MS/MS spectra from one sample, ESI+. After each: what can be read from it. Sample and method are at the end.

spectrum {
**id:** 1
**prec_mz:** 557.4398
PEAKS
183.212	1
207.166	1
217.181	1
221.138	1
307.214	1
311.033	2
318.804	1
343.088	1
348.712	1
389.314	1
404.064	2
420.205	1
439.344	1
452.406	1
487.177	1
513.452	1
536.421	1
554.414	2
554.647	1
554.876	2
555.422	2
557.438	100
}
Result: Tentative composition C30H62NaO7+. Another ion of the same compound would help confirm this. RT = 365 s

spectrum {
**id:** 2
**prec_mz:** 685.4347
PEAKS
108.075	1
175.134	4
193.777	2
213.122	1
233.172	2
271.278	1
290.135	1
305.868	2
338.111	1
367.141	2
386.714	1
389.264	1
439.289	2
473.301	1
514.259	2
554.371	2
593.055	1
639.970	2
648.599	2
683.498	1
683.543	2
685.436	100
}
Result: Ion formula C42H63NaO4P+; adduct and structure open. Another ion of the same compound would help confirm this. RT = 386 s

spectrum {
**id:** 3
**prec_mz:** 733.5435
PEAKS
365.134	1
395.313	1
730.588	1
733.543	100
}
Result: Tentative composition C38H78NaO11+. Another ion of the same compound would help confirm this. RT = 360 s

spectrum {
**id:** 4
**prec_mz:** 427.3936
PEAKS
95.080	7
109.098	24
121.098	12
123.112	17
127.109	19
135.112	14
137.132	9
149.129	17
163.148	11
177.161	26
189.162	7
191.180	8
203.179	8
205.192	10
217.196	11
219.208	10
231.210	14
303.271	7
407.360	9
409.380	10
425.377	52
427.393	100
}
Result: Ion formula C30H51O+; adduct and structure open. RT = 369 s

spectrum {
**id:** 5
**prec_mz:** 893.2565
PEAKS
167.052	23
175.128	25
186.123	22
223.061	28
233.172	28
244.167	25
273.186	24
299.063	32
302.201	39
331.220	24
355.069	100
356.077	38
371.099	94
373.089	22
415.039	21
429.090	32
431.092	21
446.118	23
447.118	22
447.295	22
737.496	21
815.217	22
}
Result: Likely siloxane background ion. A better scan would help confirm this. RT = 410 s

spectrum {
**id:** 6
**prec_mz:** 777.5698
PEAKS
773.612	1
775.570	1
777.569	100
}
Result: Ion formula C40H82NaO12+; adduct and structure open. Another ion of the same compound would help confirm this. RT = 360 s

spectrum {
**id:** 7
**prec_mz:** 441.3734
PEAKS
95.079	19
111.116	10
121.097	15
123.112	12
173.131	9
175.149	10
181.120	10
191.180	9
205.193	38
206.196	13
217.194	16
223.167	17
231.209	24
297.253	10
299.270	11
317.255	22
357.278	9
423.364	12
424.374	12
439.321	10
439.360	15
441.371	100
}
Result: Tentative composition C30H49O2+. RT = 363 s

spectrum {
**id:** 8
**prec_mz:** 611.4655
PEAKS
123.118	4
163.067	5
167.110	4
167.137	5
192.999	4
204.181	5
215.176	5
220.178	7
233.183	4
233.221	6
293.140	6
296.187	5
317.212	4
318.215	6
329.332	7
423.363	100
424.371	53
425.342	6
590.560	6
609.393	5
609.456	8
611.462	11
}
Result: Likely formula C39H62O5 ([M+H]+, ion C39H63O5+). A better scan would help confirm this. RT = 374 s.
Fragment ions: 293.140 C16H21O5+; 317.212 C20H29O3+; 423.363 C30H47O+; 425.342 C29H45O2+

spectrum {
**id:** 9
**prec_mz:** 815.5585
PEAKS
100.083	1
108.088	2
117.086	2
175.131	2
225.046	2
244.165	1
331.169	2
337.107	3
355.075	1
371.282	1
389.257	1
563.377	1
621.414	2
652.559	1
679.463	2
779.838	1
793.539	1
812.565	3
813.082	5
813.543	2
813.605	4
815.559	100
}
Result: Tentative composition C46H81NaO8P+. Another ion of the same compound would help confirm this. RT = 381 s

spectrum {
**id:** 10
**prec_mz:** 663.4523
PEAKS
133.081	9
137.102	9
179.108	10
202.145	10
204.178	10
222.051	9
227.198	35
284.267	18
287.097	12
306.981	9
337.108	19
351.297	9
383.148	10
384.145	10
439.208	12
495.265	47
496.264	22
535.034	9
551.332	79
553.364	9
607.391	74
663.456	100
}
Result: Likely formula C42H63O4P ([M+H]+, ion C42H64O4P+). RT = 418 s

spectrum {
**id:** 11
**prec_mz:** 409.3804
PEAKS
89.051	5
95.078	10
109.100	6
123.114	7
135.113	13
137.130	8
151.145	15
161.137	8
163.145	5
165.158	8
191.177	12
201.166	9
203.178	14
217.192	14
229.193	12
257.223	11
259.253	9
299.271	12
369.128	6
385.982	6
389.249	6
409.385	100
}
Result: Tentative composition C30H49+. A better scan would help confirm this. RT = 394 s

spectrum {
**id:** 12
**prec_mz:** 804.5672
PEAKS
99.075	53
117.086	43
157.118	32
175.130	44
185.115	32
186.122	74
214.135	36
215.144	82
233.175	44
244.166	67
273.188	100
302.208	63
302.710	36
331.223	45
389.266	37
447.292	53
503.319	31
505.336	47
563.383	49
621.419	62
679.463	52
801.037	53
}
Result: Tentative composition C45H79N3O7P+. Another ion of the same compound would help confirm this. RT = 380 s.
Fragment ions: 186.122 C8H16N3O2+; 215.144 C15H19O+; 244.166 C11H22N3O3+; 503.319 C25H48N2O6P+; 505.336 C25H50N2O6P+; 621.419 C36H62O6P+; 679.463 C39H68O7P+

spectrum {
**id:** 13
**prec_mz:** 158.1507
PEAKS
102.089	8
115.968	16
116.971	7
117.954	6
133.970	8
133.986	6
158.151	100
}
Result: Likely inorganic or metal-containing ion. A better scan would help confirm this. RT = 387 s

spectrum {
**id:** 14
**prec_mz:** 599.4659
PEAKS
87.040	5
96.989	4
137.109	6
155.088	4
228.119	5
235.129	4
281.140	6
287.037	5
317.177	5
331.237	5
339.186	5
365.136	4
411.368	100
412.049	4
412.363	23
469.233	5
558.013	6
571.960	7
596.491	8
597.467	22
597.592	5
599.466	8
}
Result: Tentative composition C38H63O5+. A better scan would help confirm this. Much of the strong signal is not assigned to this ion. RT = 395 s

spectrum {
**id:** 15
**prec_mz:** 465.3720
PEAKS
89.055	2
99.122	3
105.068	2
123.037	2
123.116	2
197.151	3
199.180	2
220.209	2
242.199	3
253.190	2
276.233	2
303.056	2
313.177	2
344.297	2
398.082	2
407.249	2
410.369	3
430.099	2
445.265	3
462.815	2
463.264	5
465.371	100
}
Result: Ion formula C30H50NaO2+; adduct and structure open. Another ion of the same compound would help confirm this. RT = 369 s

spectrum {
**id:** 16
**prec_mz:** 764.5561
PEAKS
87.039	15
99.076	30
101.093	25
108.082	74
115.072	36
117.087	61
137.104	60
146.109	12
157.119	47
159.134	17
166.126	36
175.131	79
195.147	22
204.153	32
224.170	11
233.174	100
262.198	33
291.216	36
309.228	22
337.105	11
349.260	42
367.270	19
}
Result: A weak lead: HexCer 36:2;O3, C42H79NO9, [M+Na]+. Another ion of the same compound would help confirm this. RT = 373 s.
Fragment ions: 108.082 C7H10N+; 175.131 C9H19O3+; 233.174 C12H25O4+; 262.198 C13H28NO4+; 291.216 C15H31O5+; 367.270 C18H39O7+

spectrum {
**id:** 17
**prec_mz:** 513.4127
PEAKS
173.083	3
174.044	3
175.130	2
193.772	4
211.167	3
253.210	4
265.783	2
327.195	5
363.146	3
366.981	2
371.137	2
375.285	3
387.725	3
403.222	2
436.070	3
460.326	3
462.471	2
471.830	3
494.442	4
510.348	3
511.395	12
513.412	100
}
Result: Tentative composition C28H58NaO6+. Another ion of the same compound would help confirm this. RT = 366 s

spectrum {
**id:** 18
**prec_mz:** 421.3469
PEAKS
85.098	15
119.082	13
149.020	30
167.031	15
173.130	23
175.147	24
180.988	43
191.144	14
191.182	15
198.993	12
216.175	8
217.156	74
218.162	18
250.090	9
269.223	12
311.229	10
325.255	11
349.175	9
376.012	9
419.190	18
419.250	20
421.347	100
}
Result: Tentative composition C30H45O+. A better scan would help confirm this. RT = 371 s

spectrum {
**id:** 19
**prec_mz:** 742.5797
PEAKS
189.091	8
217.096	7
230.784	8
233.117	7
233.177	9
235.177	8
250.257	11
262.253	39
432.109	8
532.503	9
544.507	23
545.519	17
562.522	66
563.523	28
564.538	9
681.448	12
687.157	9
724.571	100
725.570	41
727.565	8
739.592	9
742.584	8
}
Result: Likely formula C42H79NO9 ([M+H]+, ion C42H80NO9+). Class: Sphingolipids. RT = 388 s.
Fragment ions: 189.091 C12H13O2+; 233.117 C14H17O3+; 262.253 C18H32N+; 532.503 C35H66NO2+; 544.507 C36H66NO2+; 562.522 C36H68NO3+; 564.538 C36H70NO3+; 724.571 C42H78NO8+; 742.584 C42H80NO9+ precursor

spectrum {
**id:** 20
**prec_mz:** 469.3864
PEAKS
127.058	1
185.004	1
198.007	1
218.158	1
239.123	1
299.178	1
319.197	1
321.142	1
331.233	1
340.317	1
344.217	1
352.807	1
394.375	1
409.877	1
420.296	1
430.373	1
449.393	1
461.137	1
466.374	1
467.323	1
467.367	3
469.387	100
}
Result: Tentative composition C26H54NaO5+. Another ion of the same compound would help confirm this. RT = 366 s

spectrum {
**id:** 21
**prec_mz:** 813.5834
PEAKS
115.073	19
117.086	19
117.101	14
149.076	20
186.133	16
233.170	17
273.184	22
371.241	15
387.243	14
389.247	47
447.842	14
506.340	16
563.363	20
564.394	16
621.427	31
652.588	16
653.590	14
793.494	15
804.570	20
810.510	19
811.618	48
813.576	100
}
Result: Tentative composition C47H83NaO7P+. Another ion of the same compound would help confirm this. RT = 382 s

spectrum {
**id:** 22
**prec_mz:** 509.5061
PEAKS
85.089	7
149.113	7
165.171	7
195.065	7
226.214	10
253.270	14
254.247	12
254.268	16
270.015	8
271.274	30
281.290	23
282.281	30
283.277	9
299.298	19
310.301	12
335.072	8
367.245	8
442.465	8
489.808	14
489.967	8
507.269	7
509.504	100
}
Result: Ion formula C32H65N2O2+; adduct and structure open. A better scan would help confirm this. RT = 422 s

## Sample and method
Organism: Homo sapiens
MS platform: maXis
Clinical group: healthy
Material: skin
Data set: DrugMetabolism
MassIVE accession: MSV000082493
